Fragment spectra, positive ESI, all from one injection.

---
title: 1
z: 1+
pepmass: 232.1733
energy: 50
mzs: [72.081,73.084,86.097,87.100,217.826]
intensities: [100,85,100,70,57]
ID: The ion is C11H23N2O3+. The selected precursor is its M+1 isotope peak. Retention time: 19.3 min.

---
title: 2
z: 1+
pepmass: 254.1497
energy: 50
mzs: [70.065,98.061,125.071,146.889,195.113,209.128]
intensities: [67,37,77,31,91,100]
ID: Losses from the precursor: CH3NO to 209.128. Tentative composition C12H20N3O3+. Retention time: 19.3 min.

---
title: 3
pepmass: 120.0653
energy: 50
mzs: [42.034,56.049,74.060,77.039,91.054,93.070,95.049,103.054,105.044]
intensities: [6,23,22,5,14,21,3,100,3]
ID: The ion is C4H10NO3+. The spectrum may be mixed. Retention time: 19.3 min.

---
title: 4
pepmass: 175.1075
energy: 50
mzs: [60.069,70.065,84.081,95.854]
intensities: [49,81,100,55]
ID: Fragments: 84.081 C5H10N+, 70.065 C4H8N+. Ion C7H15N2O3+, likely [M+H]+ of C7H14N2O3; structure open. Retention time: 19.3 min.

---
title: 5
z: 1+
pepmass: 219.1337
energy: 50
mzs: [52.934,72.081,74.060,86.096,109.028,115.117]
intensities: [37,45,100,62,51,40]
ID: Ion C9H19N2O4+, likely [M+H]+ of C9H18N2O4; structure open. Likely class: Carboxylic acids and derivatives. Retention time: 19.3 min.
Candidates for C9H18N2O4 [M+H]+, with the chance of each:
  14% valylthreonine, CC(C)C(N)C(=O)NC(C(=O)O)C(C)O
  86% none of these

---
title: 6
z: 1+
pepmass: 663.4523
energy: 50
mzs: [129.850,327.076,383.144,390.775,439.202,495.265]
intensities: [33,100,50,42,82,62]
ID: The ion is C42H64O4P+. This scan alone may not settle the call. Retention time: 19.3 min.

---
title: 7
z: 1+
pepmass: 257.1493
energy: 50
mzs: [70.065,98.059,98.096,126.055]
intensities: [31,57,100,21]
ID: Ion C12H21N2O4+, likely [M+H]+ of C12H20N2O4; structure open. Likely class: Carboxylic acids and derivatives. Retention time: 19.3 min.

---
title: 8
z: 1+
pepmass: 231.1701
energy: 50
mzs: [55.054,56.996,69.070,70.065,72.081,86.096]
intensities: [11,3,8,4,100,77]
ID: [M+H]+ of C11H22N2O3; a weak lead is ValylIsoleucine, CCC(C)C(NC(=O)C(N)C(C)C)C(=O)O or something close to it. Likely class: Carboxylic acids and derivatives. Retention time: 19.3 min.

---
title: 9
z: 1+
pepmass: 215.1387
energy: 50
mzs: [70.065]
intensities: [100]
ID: [M+H]+ of C10H18N2O3; probably H-Pro-Val-OH, CC(C)C(NC(=O)C1CCCN1)C(=O)O or a near isomer. Likely class: Carboxylic acids and derivatives. Retention time: 19.3 min.
Candidates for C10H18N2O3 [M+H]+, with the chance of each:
  78% H-Pro-Val-OH, CC(C)C(NC(=O)C1CCCN1)C(=O)O
  22% none of these

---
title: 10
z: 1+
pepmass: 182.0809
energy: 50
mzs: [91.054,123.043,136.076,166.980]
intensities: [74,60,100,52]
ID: Losses from the precursor: CH2O2 to 136.076. Ion C9H12NO3+, likely [M+H]+ of C9H11NO3; structure open. Retention time: 19.3 min.
Candidates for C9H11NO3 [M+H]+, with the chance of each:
  37% 3-Hydroxyphenylalanine, NC(Cc1cccc(O)c1)C(=O)O
  12% Tyrosine, NC(Cc1ccc(O)cc1)C(=O)O
  51% none of these

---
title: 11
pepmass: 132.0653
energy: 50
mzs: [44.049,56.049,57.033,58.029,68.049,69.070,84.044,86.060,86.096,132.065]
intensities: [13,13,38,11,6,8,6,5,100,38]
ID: Losses from the precursor: C2H5NO2 to 57.033. The ion is C5H10NO3+. The spectrum may be mixed. Retention time: 19.3 min.

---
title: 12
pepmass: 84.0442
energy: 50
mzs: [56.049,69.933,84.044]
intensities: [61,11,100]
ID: Losses from the precursor: CO to 56.049. The ion is C4H6NO+. This scan alone may not settle the call. The spectrum may be mixed. Retention time: 19.3 min.

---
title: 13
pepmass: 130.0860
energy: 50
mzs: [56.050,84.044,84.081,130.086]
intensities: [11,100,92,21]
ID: Losses from the precursor: CH2O2 to 84.081, C2H6O to 84.044. [M+H]+ of C6H11NO2; best candidate, uncertain: Pipecolic acid, O=C(O)C1CCCCN1. Likely class: Carboxylic acids and derivatives. The spectrum may be mixed. Retention time: 19.3 min.
Candidates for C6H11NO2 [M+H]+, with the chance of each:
  70% Pipecolic acid, O=C(O)C1CCCCN1
  30% none of these

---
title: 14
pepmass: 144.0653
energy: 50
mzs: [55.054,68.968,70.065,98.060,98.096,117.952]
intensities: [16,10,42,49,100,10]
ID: Losses from the precursor: CH2O2 to 98.060, C2H2O3 to 70.065. Assigned ions: 98.060 C5H8NO+, 70.065 C4H8N+. Ion C6H10NO3+, likely [M+H]+ of C6H9NO3; structure open. Retention time: 19.3 min.

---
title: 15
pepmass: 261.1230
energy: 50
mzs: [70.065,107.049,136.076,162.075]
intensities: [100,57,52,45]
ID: [M+H]+ of C14H16N2O3; a weak lead is cyclo(tyrosyl-prolyl), O=C1NC(Cc2ccc(O)cc2)C(=O)N2CCCC12 or something close to it. Likely class: Carboxylic acids and derivatives. Retention time: 19.3 min.
Candidates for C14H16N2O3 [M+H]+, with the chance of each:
  51% cyclo(tyrosyl-prolyl), O=C1NC(Cc2ccc(O)cc2)C(=O)N2CCCC12
  49% none of these

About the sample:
Sample origin: Escherichia coli
MS platform: Thermo Orbitrap Exploris 240
Sample: strain: clinical isolate; material: culture supernatant; time: 4 h; dose: 4x MIC
Study: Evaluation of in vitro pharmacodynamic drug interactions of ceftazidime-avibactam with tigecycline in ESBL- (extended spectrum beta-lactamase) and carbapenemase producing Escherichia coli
